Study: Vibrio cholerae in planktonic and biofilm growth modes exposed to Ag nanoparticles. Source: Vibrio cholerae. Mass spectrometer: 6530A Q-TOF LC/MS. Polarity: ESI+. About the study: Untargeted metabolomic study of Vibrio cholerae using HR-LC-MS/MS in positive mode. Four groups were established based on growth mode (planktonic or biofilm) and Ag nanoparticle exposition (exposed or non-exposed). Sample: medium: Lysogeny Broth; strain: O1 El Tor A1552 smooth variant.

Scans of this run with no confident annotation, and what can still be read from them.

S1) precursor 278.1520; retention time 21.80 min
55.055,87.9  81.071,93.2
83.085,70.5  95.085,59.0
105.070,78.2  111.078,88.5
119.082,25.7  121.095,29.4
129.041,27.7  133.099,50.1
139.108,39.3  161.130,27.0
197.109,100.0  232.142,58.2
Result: Small ions: 105.070 C8H9+, 95.085 C7H11+, 83.085 C6H11+.

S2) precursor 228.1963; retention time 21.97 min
55.055,40.8  67.053,43.2[C5H7+]
69.069,34.6[C5H9+]  79.054,31.6[C6H7+]
81.069,35.1[C6H9+]  83.084,69.7[C6H11+]
95.083,100.0  97.101,22.0[C7H13+]
109.099,54.5  115.072,20.3
123.117,14.2[C9H15+]  133.101,16.0[C10H13+ (loss of C3H13NO2)]
175.143,20.1  193.162,12.9
Result: The ion is C13H26NO2+. Estimated probability 1.00.

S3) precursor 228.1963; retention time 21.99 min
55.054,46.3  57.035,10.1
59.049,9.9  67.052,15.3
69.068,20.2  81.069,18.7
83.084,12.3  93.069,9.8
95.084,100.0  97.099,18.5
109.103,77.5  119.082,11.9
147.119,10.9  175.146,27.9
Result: The ion is C13H26NO2+. This scan alone may not settle the call.

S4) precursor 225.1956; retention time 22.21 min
55.055,30.8[C4H7+]  71.082,12.2
79.050,9.8  81.069,35.8[C6H9+]
83.085,20.2[C6H11+]  93.070,9.9[C7H9+]
96.078,27.7  109.097,13.7
110.095,13.7  124.114,9.6
124.131,7.9  163.152,57.2
180.173,100.0[C12H22N+ (loss of CH3NO)]  208.164,24.4
Result: The ion is C13H25N2O+. This scan alone may not settle the call. Estimated probability 0.91.

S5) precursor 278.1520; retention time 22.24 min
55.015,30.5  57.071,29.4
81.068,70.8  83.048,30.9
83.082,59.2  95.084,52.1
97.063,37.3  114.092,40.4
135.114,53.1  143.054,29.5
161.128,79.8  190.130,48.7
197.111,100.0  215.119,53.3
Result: Small ions: 114.092 C6H12NO+.

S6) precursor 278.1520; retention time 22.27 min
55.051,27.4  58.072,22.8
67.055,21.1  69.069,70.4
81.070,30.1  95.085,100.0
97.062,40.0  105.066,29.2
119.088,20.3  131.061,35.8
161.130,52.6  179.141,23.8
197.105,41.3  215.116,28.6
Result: Small ions: 95.085 C7H11+, 81.070 C6H9+, 69.069 C5H9+, 67.055 C5H7+.

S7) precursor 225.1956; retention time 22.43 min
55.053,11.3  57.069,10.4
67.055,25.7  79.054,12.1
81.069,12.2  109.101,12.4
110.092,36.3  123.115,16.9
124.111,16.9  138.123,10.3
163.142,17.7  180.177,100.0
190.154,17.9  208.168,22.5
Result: The ion is C13H25N2O+. This scan alone may not settle the call. Much of the strong signal is not assigned to this ion.

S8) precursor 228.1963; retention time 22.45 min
55.053,36.9[C4H7+]  67.053,58.3[C5H7+]
69.066,26.2  71.080,12.2
72.044,11.9[C3H6NO+]  81.070,69.0[C6H9+]
83.084,73.1  93.071,12.7
95.085,100.0[C7H11+]  97.062,24.8
107.085,25.7[C8H11+]  109.100,60.0
119.081,21.9  175.150,12.8
Result: C13H26NO2+; most likely C13H25NO2 as [M+H]+. No structure assigned. Class: Fatty Acyls. This scan alone may not settle the call. Estimated probability 0.76.
Possible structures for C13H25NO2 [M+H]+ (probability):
13-aminotridec-8-enoic acid, NCCCCC=CCCCCCCC(=O)O (12%)
other (88%)

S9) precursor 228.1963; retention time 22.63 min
55.051,22.6  57.029,10.1
67.055,22.9[C5H7+]  69.070,10.0[C5H9+]
81.069,18.0[C6H9+]  83.081,11.9
85.059,10.1  95.085,100.0[C7H11+]
99.080,9.8[C6H11O+]  105.070,18.9[C8H9+]
109.099,39.7  119.085,10.3[C9H11+]
133.100,20.2  149.131,8.4[C11H17+ (loss of C2H9NO2)]
Result: C13H26NO2+; most likely C13H22O2 as [M+NH4]+. No structure assigned. Estimated probability 0.84.

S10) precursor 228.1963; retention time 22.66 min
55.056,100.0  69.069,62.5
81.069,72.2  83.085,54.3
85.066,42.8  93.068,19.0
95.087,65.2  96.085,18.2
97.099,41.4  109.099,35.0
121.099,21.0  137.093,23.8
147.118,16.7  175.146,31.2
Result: The ion is C13H26NO2+. This scan alone may not settle the call.

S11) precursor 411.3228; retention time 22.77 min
77.036,14.5  81.065,10.2
82.064,5.1[C5H8N+]  153.130,4.5
161.135,26.8  182.161,4.5
196.168,20.2[C12H22NO+]  199.187,7.0
209.200,8.3[C13H25N2+]  210.186,100.0[C13H24NO+]
210.954,4.0  228.170,4.5
Result: Best ion formula, uncertain: C23H43N2O4+. Estimated probability 0.74.

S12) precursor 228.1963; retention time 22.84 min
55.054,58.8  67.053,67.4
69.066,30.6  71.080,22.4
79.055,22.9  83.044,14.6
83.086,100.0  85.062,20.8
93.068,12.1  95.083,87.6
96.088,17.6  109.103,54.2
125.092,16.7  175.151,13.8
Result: The ion is C13H26NO2+. This scan alone may not settle the call. Much of the strong signal is not assigned to this ion.

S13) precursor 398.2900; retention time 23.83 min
56.049,6.1[C3H6N+]  57.072,8.0
69.070,10.1[C5H9+]  82.061,11.3
86.094,7.7  91.054,2.0
97.097,12.5  109.098,12.3
154.121,100.0[C9H16NO+]  172.134,38.9
183.169,2.0  208.169,2.4
Result: C22H40NO5+; most likely C22H39NO5 as [M+H]+. No structure assigned. Class: Fatty Acyls. This scan alone may not settle the call. Estimated probability 0.92.

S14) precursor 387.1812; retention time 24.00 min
77.045,17.4  100.074,8.9
105.069,100.0[C8H9+]  119.049,4.9[C8H7O+]
121.065,35.0[C8H9O+]  167.147,6.8
Result: C22H27O6+; most likely C22H26O6 as [M+H]+. No structure assigned. Estimated probability 0.89.
Possible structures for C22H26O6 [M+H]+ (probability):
Cc1ccc(C2OC3COC(c4ccc(C)cc4)OC3C(C(O)CO)O2)cc1 (51%)
Cc1ccc(C2OCC(C3OC(c4ccc(C)cc4)OC3C(O)CO)O2)cc1 (5%)
Cc1ccc(C2OCC(C(O)C(O)C3COC(c4ccc(C)cc4)O3)O2)cc1 (4%)
other (40%)

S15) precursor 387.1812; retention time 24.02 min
55.053,25.6  69.035,7.7
77.035,13.2  79.059,6.0
105.070,100.0[C8H9+]  121.056,27.8
191.110,4.2  213.197,5.9
268.091,5.1  322.900,4.3
Result: C22H27O6+; most likely C22H26O6 as [M+H]+. No structure assigned. This scan alone may not settle the call. Estimated probability 0.86.
Possible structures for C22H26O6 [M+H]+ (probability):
Cc1ccc(C2OC3COC(c4ccc(C)cc4)OC3C(C(O)CO)O2)cc1 (46%)
Cc1ccc(C2OCC(C3OC(c4ccc(C)cc4)OC3C(O)CO)O2)cc1 (5%)
Cc1ccc(C2OCC(C(O)C(O)C3COC(c4ccc(C)cc4)O3)O2)cc1 (3%)
other (46%)

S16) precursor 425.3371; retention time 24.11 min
56.049,22.1[C3H6N+]  81.070,14.6[C6H9+]
89.056,9.4  95.083,14.7
97.097,14.8  107.082,8.2[C3H11N2O2+]
135.112,19.5[C5H15N2O2+]  152.147,14.9
182.149,20.9  196.169,15.0[C12H22NO+]
199.174,20.5  209.205,7.7
210.185,100.0[C13H24NO+]  227.210,26.9[C13H27N2O+]
Result: Best ion formula, uncertain: C24H45N2O4+. This scan alone may not settle the call. Estimated probability 0.75.

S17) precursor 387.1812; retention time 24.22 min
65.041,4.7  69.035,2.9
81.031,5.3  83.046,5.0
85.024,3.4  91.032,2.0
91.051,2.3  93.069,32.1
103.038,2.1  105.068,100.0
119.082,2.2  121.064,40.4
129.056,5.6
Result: The ion is C22H27O6+. This scan alone may not settle the call. Much of the strong signal is not assigned to this ion.

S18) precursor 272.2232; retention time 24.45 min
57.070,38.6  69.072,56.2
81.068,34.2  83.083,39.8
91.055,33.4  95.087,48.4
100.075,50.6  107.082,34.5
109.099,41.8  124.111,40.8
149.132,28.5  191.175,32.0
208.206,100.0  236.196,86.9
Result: The ion is C15H30NO3+. This scan alone may not settle the call. Much of the strong signal is not assigned to this ion.

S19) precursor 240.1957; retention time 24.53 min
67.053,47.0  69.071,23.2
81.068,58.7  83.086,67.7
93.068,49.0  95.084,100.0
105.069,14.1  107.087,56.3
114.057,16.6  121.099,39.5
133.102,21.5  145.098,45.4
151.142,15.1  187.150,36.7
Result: The ion is C14H26NO2+. This scan alone may not settle the call. Much of the strong signal is not assigned to this ion.

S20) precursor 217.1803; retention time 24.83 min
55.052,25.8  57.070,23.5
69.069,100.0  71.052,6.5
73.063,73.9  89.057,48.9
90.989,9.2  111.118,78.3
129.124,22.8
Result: The ion is C12H25O3+. This scan alone may not settle the call.

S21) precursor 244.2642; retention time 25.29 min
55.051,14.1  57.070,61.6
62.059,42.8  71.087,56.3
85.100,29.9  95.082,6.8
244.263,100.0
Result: Best ion formula, uncertain: C15H34NO+. This spectrum alone may not be enough to confirm it.

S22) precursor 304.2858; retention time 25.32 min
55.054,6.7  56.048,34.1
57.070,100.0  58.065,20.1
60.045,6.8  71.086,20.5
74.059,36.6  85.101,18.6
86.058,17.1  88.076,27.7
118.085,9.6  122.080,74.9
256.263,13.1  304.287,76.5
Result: Ranked ion formulas (unconfirmed): C17H38NO3+ 0.78. Assuming C17H38NO3+: fragments: 256.263 C16H34NO+, 122.080 C4H12NO3+, 118.085 C5H12NO2+, 88.076 C4H10NO+, 85.101 C6H13+, 74.059 C3H8NO+, 71.086 C5H11+, 60.045 C2H6NO+, 58.065 C3H8N+, 57.070 C4H9+, 55.054 C4H7+.

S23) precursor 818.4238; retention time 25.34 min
57.035,6.5  65.031,3.8
69.034,7.5[C4H5O+]  111.044,6.9[C6H7O2+]
119.085,100.0[C9H11+]  119.135,6.2
129.056,14.8[C9H7N+•]  135.081,83.3[C9H11O+]
147.057,8.8  175.009,14.4
275.058,12.4  295.114,14.8[C11H15N6O4+]
331.130,51.3  387.190,9.8
Result: Best ion formula, uncertain: C46H56N7O7+. This scan alone may not settle the call. Estimated probability 0.68.

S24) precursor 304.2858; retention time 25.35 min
56.051,26.8  57.070,76.2[C4H9+]
58.063,17.6  71.086,50.7[C5H11+]
74.061,41.1[C3H8NO+]  85.097,5.5
86.063,8.6  87.066,7.9
88.077,17.2[C4H10NO+]  118.083,12.0
122.081,100.0[C4H12NO3+]  256.265,37.8[C16H34NO+ (loss of CH4O2)]
286.272,7.5[C17H36NO2+ (loss of H2O)]  304.283,80.0[C17H38NO3+ (precursor)]
Result: C17H38NO3+; most likely C17H37NO3 as [M+H]+. No structure assigned. Class: Organonitrogen compounds. Estimated probability 0.82.
Possible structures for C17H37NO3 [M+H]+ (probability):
N,N-bis(2-hydroxyethyl)tridecan-1-amine oxide, CCCCCCCCCCCCC[N+]([O-])(CCO)CCO (49%)
other (51%)

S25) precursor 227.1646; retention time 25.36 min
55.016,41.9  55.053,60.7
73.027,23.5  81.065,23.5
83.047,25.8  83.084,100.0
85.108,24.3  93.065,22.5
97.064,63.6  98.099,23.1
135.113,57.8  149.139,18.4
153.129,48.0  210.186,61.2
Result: C13H23O3+; most likely C13H22O3 as [M+H]+. No structure assigned. Much of the strong signal is not assigned to this ion.

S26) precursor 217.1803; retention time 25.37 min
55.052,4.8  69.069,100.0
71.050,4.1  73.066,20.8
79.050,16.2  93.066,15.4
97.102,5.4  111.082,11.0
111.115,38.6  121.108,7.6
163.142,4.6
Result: The ion is C12H25O3+. This scan alone may not settle the call.

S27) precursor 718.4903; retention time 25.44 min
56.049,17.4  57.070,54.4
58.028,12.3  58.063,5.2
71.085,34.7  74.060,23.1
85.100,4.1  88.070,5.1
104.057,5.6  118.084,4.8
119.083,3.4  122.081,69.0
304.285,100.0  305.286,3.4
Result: Small ions: 122.081 C4H12NO3+, 74.060 C3H8NO+, 71.085 C5H11+, 58.028 C2H4NO+, 57.070 C4H9+, 56.049 C3H6N+.

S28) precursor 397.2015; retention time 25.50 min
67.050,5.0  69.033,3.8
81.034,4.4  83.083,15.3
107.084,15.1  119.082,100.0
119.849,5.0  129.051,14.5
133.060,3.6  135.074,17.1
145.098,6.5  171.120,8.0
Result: The ion is C24H29O5+. This scan alone may not settle the call. Much of the strong signal is not assigned to this ion.

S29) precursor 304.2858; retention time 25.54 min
56.049,98.3[C3H6N+]  57.070,85.0[C4H9+]
58.064,54.8  60.043,20.4
69.031,12.0  71.085,27.0[C5H11+]
74.060,74.8[C3H8NO+]  85.100,14.1[C6H13+]
86.059,11.5[C4H8NO+]  88.073,15.3
118.085,33.6[C5H12NO2+]  122.081,100.0[C4H12NO3+]
256.261,49.3[C16H34NO+ (loss of CH4O2)]  304.286,46.1[C17H38NO3+ (precursor)]
Result: C17H38NO3+; most likely C17H37NO3 as [M+H]+. No structure assigned. Class: Organonitrogen compounds. Estimated probability 0.83.
Possible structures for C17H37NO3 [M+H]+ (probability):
N,N-bis(2-hydroxyethyl)tridecan-1-amine oxide, CCCCCCCCCCCCC[N+]([O-])(CCO)CCO (49%)
other (51%)
